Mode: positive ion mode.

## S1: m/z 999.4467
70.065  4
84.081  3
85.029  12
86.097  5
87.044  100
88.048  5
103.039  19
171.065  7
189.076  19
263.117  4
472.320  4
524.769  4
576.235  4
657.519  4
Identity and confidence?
Fragments with one fitting formula: 171.065 C8H11O4+, 103.039 C4H7O3+, 87.044 C4H7O2+, 85.029 C4H5O2+. Retention 6.1 min.

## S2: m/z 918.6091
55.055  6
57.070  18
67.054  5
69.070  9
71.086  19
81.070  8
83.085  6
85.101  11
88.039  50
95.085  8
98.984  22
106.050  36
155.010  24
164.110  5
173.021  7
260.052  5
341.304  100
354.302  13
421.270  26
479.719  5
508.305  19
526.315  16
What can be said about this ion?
Fragments with one fitting formula: 106.050 C3H8NO3+, 95.085 C7H11+, 88.039 C3H6NO2+, 85.101 C6H13+, 83.085 C6H11+, 81.070 C6H9+, 71.086 C5H11+, 69.070 C5H9+, 57.070 C4H9+, 55.055 C4H7+. Retention 6.9 min.

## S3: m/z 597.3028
55.054  11 <C4H7+>
57.034  15 <C3H5O+>
67.054  35 <C5H7+>
69.070  22 <C5H9+>
73.090  5
79.054  9 <C6H7+>
81.070  34 <C6H9+>
93.069  8 <C7H9+>
95.085  26 <C7H11+>
107.086  8 <C8H11+>
109.101  16 <C8H13+>
117.134  8
128.108  6
193.805  6
243.874  7
263.995  9
337.273  100 <C21H37O3+>
523.682  7
What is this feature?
A weak lead: LPI 18:2, C27H49O12P, [M+H]+. Retention 8.7 min.

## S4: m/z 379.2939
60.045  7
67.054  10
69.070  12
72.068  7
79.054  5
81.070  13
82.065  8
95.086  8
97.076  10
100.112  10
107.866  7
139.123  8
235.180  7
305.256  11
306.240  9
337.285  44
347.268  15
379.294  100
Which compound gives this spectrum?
Neutral losses: CH4O to 347.268. Fragments with one fitting formula: 139.123 C8H15N2+, 100.112 C6H14N+, 97.076 C5H9N2+, 95.086 C7H11+, 82.065 C5H8N+, 81.070 C6H9+, 79.054 C6H7+, 69.070 C5H9+, 67.054 C5H7+, 60.045 C2H6NO+. Ranked ion formulas (unconfirmed): C22H39N2O3+ 0.49. Retention 9.4 min.

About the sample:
Sample origin: Mus musculus
Mass spectrometer: Q Exactive
Preparation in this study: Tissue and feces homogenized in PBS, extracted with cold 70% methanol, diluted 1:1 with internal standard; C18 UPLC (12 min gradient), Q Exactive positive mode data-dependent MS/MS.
This injection: genotype: wild type; extract: 70% methanol; material: cecum
Study: BAAT knockout mouse metabolome
MassIVE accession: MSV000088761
